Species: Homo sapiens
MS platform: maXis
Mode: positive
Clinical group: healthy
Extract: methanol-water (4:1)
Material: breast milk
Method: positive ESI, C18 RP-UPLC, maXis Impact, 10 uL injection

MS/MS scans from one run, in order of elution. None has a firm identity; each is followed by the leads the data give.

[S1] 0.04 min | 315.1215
strong (>30%): 105.0322 149.0589 [C9H9O2+]
medium (5-30%): 95.0158 106.0382 141.0196 143.9458 149.0896 181.0361 207.0196 235.9045 264.8983 292.8860 293.9099
weak (<5%): 205.0690 275.0723 294.8936
Annotation: Likely Diethylene glycol dibenzoate, O=C(OCCOCCOC(=O)c1ccccc1)c1ccccc1 or a close isomer (C18H18O5, [M+H]+).
Ranked candidates for C18H18O5 [M+H]+: Diethylene glycol dibenzoate, O=C(OCCOCCOC(=O)c1ccccc1)c1ccccc1, p=44%; other, p=56%

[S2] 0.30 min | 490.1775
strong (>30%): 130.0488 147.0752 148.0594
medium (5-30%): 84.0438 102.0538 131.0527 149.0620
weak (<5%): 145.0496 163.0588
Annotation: Probably not a sample metabolite as such: magnesium adduct ion, MgC17H30N4O11+.

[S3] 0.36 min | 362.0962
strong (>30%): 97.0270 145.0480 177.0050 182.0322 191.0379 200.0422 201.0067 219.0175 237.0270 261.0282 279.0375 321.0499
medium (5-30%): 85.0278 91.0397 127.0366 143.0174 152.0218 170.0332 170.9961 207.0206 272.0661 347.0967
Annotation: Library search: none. No formula scored well. Precursor loses C6H10O5 to 200.0422, C6H12O6 to 182.0322. Small ions: 91.0397 C3H7O3+, 85.0278 C4H5O2+.

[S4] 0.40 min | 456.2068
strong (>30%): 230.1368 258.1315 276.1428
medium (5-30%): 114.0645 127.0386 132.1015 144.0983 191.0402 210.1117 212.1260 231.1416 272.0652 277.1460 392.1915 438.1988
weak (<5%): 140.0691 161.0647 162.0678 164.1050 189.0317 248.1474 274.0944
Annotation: The ion is C18H34NO12+. This scan alone may not settle the call.

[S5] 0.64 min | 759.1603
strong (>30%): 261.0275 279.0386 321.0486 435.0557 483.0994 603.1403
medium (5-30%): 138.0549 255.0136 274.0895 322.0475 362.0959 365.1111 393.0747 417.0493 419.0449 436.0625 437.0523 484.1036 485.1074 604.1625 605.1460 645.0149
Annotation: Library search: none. No formula scored well. Precursor loses C12H20O10 to 435.0557. Small ions: 138.0549 C7H8NO2+.

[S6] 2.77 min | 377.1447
strong (>30%): 243.0874
medium (5-30%): 105.0328 [C7H5O+] 112.0863 [C5H10N3+] 149.0150 149.0608 172.0846 173.0779 198.0648 200.0787 216.0745 [C8H12N2O5+•] 217.0765 218.0945 223.9495 244.0869 [C16H10N3+] 257.1094 316.1241 320.8192 321.2055 377.1446 [C17H21N4O6+ (precursor)]
weak (<5%): 245.0905 247.9400 276.9404
Annotation: Likely Riboflavin, Cc1cc2nc3c(=O)[nH]c(=O)nc-3n(CC(O)C(O)C(O)CO)c2cc1C (C17H20N4O6, [M+H]+). Class: Pteridines and derivatives.
Ranked candidates for C17H20N4O6 [M+H]+: Riboflavin, Cc1cc2nc3c(=O)[nH]c(=O)nc-3n(CC(O)C(O)C(O)CO)c2cc1C, p=88%; other, p=12%

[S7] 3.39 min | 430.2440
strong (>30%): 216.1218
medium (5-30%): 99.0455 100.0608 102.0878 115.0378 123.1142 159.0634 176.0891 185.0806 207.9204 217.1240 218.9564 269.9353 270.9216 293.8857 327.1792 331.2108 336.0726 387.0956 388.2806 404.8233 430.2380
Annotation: Ion formula probably C21H36NO8+.

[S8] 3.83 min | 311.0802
strong (>30%): 156.0760 [C6H10N3O2+ (*Nc1cc(OC)nc(OC)n1)]
medium (5-30%): 92.0482 108.0444 [C6H6NO+] 154.0608 [C6H8N3O2+ (*Nc1cc(OC)nc(OC)n1)] 155.0686 156.0108 [C6H6NO2S+ (*S(=O)(=O)c1ccc(N)cc1)] 157.0781 173.0579 [C9H7N3O+•] 218.0225 [C6H8N3O4S+ (*S(=O)(=O)Nc1cc(OC)nc(OC)n1)] 230.0798 245.1024 [C12H13N4O2+ (loss of H2O2S)] 311.0795 [C12H15N4O4S+ (precursor)]
weak (<5%): 127.0471 141.0526 157.0116 236.0336
Annotation: Likely Sulfadimethoxine, COc1cc(NS(=O)(=O)c2ccc(N)cc2)nc(OC)n1 (C12H14N4O4S, [M+H]+). Class: Benzene and substituted derivatives.
Ranked candidates for C12H14N4O4S [M+H]+: Sulfadimethoxine, COc1cc(NS(=O)(=O)c2ccc(N)cc2)nc(OC)n1, p=78%; sulphamoprine, COc1cc(OC)nc(NS(=O)(=O)c2ccc(N)cc2)n1, p=9%; Sulfadoxine, COc1ncnc(NS(=O)(=O)c2ccc(N)cc2)c1OC, p=5%; other, p=8%

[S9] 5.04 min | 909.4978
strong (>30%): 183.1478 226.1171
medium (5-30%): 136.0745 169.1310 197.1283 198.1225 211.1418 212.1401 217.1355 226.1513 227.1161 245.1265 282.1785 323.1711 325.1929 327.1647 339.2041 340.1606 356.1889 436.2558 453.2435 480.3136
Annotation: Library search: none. No formula scored well.

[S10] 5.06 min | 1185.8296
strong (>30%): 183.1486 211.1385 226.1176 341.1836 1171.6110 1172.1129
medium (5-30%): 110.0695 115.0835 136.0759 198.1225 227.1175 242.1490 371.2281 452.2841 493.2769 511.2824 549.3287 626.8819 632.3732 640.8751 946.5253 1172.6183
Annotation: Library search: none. No formula scored well. Small ions: 136.0759 C8H10NO+.

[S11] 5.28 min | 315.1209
strong (>30%): 149.0588 [C9H9O2+]
medium (5-30%): 105.0330 [C7H5O+] 147.8749 150.0628 167.0202 184.9498 185.0673 188.9943 191.0199 212.9207 218.0036 230.9069 237.0989 240.8591 257.0619 260.9156
Annotation: Tentatively Diethylene glycol dibenzoate, O=C(OCCOCCOC(=O)c1ccccc1)c1ccccc1 or a related isomer (C18H18O5, [M+H]+). This scan alone may not settle the call.
Ranked candidates for C18H18O5 [M+H]+: Diethylene glycol dibenzoate, O=C(OCCOCCOC(=O)c1ccccc1)c1ccccc1, p=43%; 2-[2-(2-benzoyloxyethoxy)ethyl]benzoic acid, O=C(OCCOCCc1ccccc1C(=O)O)c1ccccc1, p=3%; other, p=54%

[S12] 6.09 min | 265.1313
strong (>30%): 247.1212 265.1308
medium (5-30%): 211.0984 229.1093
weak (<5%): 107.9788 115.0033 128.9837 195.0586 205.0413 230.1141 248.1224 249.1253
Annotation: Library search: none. Candidate ion formulas, none certain: C10H22N2O4P+ (score 0.87, explains 50%). If right, neutral C10H21N2O4P, [M+H]+. Precursor loses H2O to 247.1212, 2 H2O to 229.1093.

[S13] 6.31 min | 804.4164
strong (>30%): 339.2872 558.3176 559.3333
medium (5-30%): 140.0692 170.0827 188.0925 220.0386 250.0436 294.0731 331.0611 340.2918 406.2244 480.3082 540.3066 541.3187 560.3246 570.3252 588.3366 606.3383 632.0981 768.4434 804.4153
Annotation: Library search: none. No formula scored well. Precursor loses C12H20O10 to 480.3082.

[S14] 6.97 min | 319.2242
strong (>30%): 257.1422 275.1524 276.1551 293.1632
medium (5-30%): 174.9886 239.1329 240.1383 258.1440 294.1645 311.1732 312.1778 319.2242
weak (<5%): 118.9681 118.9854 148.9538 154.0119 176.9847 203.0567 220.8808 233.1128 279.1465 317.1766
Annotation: Ion formula probably C18H32NaO3+. This ion alone may not settle the call. Much of the strong signal is not assigned to this ion.

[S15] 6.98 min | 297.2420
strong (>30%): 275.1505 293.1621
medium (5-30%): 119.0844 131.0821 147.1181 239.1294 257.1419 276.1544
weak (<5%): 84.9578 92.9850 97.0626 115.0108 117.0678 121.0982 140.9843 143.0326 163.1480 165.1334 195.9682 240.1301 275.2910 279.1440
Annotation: The ion is C18H33O3+. This scan alone may not settle the call. Much of the strong signal is not assigned to this ion.
